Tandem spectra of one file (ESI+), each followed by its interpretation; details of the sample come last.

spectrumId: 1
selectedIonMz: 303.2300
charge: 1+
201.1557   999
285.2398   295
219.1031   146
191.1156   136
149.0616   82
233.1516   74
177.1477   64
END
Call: Tentative composition C20H31O2+. Some main peaks are unassigned, so the spectrum may be mixed. It comes off at 1344 s.

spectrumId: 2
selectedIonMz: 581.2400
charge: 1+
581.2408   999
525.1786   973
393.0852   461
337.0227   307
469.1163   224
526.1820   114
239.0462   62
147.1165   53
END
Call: Mass differences fit C4H8 to 525.1786. Small ions: 147.1165 C11H15+. No confident formula. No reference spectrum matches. It comes off at 1345 s.

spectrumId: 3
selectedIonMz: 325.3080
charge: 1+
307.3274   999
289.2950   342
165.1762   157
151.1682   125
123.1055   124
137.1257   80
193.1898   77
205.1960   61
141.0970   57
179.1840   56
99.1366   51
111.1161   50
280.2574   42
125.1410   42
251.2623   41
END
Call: The ion is C21H41O2+. A better scan would help confirm this. Some main peaks are unassigned, so the spectrum may be mixed. It comes off at 1340 s.

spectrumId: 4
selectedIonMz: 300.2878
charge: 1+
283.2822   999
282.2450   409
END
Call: The ion is C18H38NO2+. Some main peaks are unassigned, so the spectrum may be mixed. It comes off at 1358 s.

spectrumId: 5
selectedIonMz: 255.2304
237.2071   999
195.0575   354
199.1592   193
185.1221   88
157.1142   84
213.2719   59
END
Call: Tentative composition C16H31O2+. A better scan would help confirm this. Some main peaks are unassigned, so the spectrum may be mixed. It comes off at 1327 s.

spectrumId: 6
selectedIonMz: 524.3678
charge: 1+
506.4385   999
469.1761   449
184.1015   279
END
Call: The ion is C26H55NO7P+. A better scan would help confirm this. Some main peaks are unassigned, so the spectrum may be mixed. It comes off at 1343 s.

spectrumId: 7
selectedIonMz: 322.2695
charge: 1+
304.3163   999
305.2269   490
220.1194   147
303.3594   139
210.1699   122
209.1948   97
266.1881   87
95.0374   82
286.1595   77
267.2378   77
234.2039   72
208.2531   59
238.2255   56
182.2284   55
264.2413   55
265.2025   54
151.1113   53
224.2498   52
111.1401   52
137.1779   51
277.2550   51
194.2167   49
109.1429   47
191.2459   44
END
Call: The ion is C18H37NNaO2+. Another ion of the same compound would help confirm this. It comes off at 1373 s.

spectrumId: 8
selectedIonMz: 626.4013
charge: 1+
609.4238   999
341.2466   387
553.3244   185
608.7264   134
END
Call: The ion is C37H56NO7+. A better scan would help confirm this. Some main peaks are unassigned, so the spectrum may be mixed. It comes off at 1356 s.

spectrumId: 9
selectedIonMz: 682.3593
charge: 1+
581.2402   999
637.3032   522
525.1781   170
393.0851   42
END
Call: Mass differences fit C2H7N to 637.3032. Candidate ion formulas, none certain: C31H56NO15+ 0.82. If C31H56NO15+: fragment formulas: 637.3032 C29H49O15+, 581.2402 C25H41O15+, 525.1781 C21H33O15+, 393.0851 C11H21O15+. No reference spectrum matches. It comes off at 1344 s.

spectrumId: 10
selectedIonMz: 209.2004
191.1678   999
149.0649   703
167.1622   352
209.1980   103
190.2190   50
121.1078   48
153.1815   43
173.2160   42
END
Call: Tentative composition C13H25N2+. A better scan would help confirm this. It comes off at 1335 s.

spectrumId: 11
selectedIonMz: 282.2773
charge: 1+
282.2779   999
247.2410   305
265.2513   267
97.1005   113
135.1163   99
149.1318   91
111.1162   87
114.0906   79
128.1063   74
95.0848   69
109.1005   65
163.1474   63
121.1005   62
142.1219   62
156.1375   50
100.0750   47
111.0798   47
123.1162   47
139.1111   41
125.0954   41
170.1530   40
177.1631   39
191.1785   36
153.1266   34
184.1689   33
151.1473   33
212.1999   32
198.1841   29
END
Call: A weak lead: FA 18:1 amide, C18H35NO, [M+H]+. Estimated probability 0.53. It comes off at 1348 s.
Peaks: 282.2779 C18H36NO+ precursor; 265.2513 C18H33O+ (NH3 lost); 247.2410 C18H31+ (H2O + NH3 lost); 212.1999 C13H26NO+ (C5H10 lost); 198.1841 C12H24NO+ (C6H12 lost); 184.1689 C11H22NO+ (C7H14 lost); 170.1530 C10H20NO+ (C8H16 lost); 156.1375 C9H18NO+ (C9H18 lost); 153.1266 C10H17O+ (C8H19N lost); 151.1473 C11H19+ (C7H17NO lost); 149.1318 C11H17+ (C7H19NO lost); 142.1219 C8H16NO+ (C10H20 lost); 139.1111 C9H15O+ (C9H21N lost); 135.1163 C10H15+ (C8H21NO lost); 128.1063 C7H14NO+ (C11H22 lost); 125.0954 C8H13O+ (C10H23N lost); 123.1162 C9H15+ (C9H21NO lost); 121.1005 C9H13+ (C9H23NO lost); 114.0906 C6H12NO+ (C12H24 lost); 111.1162 C8H15+ (C10H21NO lost); 111.0798 C7H11O+ (C11H25N lost); 109.1005 C8H13+ (C10H23NO lost); 100.0750 C5H10NO+ (C13H26 lost); 97.1005 C7H13+ (C11H23NO lost); 95.0848 C7H11+ (C11H25NO lost)

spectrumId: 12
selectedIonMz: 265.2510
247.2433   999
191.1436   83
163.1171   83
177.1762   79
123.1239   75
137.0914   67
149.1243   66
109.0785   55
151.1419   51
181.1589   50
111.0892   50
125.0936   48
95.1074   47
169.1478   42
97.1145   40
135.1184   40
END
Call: The ion is C18H33O+. A better scan would help confirm this. It comes off at 1333 s.

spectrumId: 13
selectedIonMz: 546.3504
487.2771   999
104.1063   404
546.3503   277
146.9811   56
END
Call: Probably LPC 18:0, C26H54NO7P, as [M+Na]+. Estimated probability 0.70. It comes off at 1368 s.
Peaks: 546.3503 C26H54NNaO7P+ precursor; 487.2771 C23H45NaO7P+ (C3H9N lost); 146.9811 C2H5NaO4P+; 104.1063 C5H14NO+

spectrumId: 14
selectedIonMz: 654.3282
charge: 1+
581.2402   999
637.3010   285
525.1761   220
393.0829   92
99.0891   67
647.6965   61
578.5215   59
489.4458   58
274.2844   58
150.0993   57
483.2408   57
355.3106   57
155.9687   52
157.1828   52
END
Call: Tentative composition C33H54NO8P2+. Estimated probability 0.58. It comes off at 1322 s.
Structure candidates for C33H50O8P2 [M+NH4]+, most likely first: CC(C)(C)c1ccc(OP2(=O)OCC3(CO2)COP(=O)(Oc2ccc(C(C)(C)C)cc2C(C)(C)C)OC3)c(C(C)(C)C)c1: 0.33; not listed: 0.67
Peaks: 637.3010 C33H51O8P2+ (NH3 lost); 581.2402 C29H43O8P2+ (C4H11N lost); 525.1761 C25H35O8P2+ (C8H19N lost); 483.2408 C25H41O5P2+ (C8H13NO3 lost); 393.0829 C15H23O8P2+

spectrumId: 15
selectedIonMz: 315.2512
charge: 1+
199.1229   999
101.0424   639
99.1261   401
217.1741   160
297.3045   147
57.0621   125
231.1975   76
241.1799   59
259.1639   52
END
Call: The ion is C18H35O4+. A better scan would help confirm this. Some main peaks are unassigned, so the spectrum may be mixed. It comes off at 1372 s.

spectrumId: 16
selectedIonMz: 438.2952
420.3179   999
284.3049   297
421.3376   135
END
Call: The ion is C21H45NO6P+. A better scan would help confirm this. Some main peaks are unassigned, so the spectrum may be mixed. It comes off at 1325 s.

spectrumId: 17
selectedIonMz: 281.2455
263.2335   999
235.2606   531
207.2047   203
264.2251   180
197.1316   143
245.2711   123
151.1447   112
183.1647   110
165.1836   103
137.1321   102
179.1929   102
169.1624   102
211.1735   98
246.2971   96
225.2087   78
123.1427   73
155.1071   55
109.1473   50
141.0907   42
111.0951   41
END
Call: Tentative composition C18H33O2+. Some main peaks are unassigned, so the spectrum may be mixed. It comes off at 1349 s.

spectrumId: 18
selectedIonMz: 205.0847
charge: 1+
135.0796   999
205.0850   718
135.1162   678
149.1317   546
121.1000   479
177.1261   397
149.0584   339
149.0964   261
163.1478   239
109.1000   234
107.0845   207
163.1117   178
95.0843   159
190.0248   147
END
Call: Tentative composition C12H13O3+. It comes off at 1371 s.

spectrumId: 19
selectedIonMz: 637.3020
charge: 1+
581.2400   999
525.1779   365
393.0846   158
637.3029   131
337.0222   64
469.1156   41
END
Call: Mass differences fit C4H8 to 581.2400. Candidate ion formulas, none certain: C29H49O15+ 0.82. The first would be C29H48O15 as [M+H]+. If C29H49O15+: fragment formulas: 581.2400 C25H41O15+, 525.1779 C21H33O15+, 469.1156 C17H25O15+, 393.0846 C11H21O15+, 337.0222 C7H13O15+. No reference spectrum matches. It comes off at 1370 s.

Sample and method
Organism: Homo sapiens
Acquired on: LTQ Orbitrap Velos
Study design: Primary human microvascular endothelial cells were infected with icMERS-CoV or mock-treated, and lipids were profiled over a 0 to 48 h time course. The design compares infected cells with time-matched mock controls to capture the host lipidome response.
Preparation in this study: MPLEx chloroform/methanol extraction, lipid (organic) phase analysed by LC-MS/MS on LTQ Orbitrap Velos, HSS T3 column, positive mode.
Sample metadata: treatment: mock infection; method: lipidomics, positive mode, HSS T3 column, LTQ Orbitrap Velos; time: 12 h; extract: MPLEx chloroform phase (lipids); material: primary human microvascular endothelial cells
Dataset: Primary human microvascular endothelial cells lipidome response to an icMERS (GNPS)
